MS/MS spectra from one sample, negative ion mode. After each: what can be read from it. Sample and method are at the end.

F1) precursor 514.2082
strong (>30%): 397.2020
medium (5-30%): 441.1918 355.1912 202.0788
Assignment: Ion formula probably C27H32NO9-. Confidence 0.51.
Annotated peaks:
  m/z 355.1912 C22H27O4-
  m/z 397.2020 C24H29O5-
  m/z 441.1918 C25H29O7-

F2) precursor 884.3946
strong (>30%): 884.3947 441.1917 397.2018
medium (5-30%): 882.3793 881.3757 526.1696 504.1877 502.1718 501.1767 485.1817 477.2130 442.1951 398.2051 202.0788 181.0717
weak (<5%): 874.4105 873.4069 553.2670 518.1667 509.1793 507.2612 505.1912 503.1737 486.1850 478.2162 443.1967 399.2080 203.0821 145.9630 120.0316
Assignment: Ion formula probably C50H59O14-. What was isolated is the M+1 isotope of that ion. Confidence 0.75.

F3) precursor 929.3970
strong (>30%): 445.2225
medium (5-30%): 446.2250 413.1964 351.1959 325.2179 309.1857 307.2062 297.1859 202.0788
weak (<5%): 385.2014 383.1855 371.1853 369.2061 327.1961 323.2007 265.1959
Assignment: Ion formula probably C51H61O16-. This ion alone may not settle the call. Confidence 0.74.
Annotated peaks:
  m/z 297.1859 C20H25O2-
  m/z 307.2062 C22H27O-
  m/z 309.1857 C21H25O2-
  m/z 325.2179 C22H29O2-
  m/z 327.1961 C21H27O3-
  m/z 351.1959 C23H27O3-
  m/z 369.2061 C23H29O4-
  m/z 413.1964 C24H29O6-
  m/z 445.2225 C25H33O7-

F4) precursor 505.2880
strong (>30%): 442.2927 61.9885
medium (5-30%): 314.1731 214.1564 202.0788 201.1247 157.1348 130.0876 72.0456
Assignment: By mass alone: 157.1348 C8H17N2O-, 130.0876 C6H12NO2-, 72.0456 C3H6NO-. Tentative formulas, best first: C22H41N4O9- (100% of fragment height).

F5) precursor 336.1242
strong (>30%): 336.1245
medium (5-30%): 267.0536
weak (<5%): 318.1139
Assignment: Ion C20H18NO4-, likely [M-H]- of C20H19NO4; structure open. A better scan would help confirm this. Confidence 0.91.
Annotated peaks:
  m/z 267.0536 C15H9NO4-•
  m/z 318.1139 C20H16NO3-
  m/z 336.1245 C20H18NO4- (precursor)

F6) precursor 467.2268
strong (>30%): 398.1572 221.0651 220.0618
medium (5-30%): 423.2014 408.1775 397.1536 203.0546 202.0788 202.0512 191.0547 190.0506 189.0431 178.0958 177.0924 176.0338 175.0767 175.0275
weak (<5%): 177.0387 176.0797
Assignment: Ion C27H32NO6-, likely [M-H]- of C27H33NO6; structure open. What was isolated is the M+1 isotope of that ion. Confidence 0.83.

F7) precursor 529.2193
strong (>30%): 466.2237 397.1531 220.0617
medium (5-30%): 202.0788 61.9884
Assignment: Tentative formulas, best first: C27H33N2O9- (100% of fragment height).

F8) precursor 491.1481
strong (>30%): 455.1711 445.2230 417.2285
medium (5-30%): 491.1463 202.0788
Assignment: Ion formula C25H28ClO8-; adduct and structure open. This ion alone may not settle the call.

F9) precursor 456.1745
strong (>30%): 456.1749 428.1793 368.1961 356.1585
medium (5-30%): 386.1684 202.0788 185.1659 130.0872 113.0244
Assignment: Ion formula C25H27O8-; adduct and structure open. What was isolated is the M+1 isotope of that ion.

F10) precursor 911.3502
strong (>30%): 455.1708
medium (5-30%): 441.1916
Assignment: Ion formula C50H55O16-; adduct and structure open. This ion alone may not settle the call. Confidence 0.92.
Annotated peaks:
  m/z 441.1916 C25H29O7-
  m/z 455.1708 C25H27O8-

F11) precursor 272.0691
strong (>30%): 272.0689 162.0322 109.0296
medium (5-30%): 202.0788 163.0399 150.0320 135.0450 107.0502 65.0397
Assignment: Tentative formulas, best first: C11H15NO5P- (94% of fragment height). The first would be C11H16NO5P as [M-H]-. If C11H15NO5P-: fragment formulas: 162.0322 C5H9NO3P-, 150.0320 C4H9NO3P-, 135.0450 C8H7O2-, 109.0296 C6H5O2-, 107.0502 C7H7O-, 65.0397 C5H5-.

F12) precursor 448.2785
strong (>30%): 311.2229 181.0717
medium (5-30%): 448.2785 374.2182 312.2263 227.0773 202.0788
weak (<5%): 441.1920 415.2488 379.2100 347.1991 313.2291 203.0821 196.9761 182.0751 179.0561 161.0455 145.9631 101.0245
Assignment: Ion formula probably C26H39O6-. What was isolated is the M+1 isotope of that ion. Confidence 0.72.

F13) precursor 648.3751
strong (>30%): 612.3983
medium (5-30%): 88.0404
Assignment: Ion C30H55ClN5O8-, likely [M+Cl]- of C30H55N5O8; structure open. This ion alone may not settle the call. Confidence 0.75.
Annotated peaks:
  m/z 88.0404 C3H6NO2-
  m/z 612.3983 C30H54N5O8-

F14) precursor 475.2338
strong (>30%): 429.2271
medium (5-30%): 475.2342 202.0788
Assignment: Ion formula C26H35O8-; adduct and structure open. Confidence 0.99.
Annotated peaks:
  m/z 429.2271 C25H33O6-
  m/z 475.2342 C26H35O8- (precursor)

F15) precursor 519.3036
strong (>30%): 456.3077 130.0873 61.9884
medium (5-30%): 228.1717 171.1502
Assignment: By mass alone: 171.1502 C9H19N2O-, 130.0873 C6H12NO2-. Tentative formulas, best first: C23H43N4O9- (100% of fragment height).

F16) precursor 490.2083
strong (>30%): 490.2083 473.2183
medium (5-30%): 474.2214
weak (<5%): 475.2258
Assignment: Ion formula probably C25H32NO9-. A better scan would help confirm this. Much of the strong signal is not assigned to this ion.
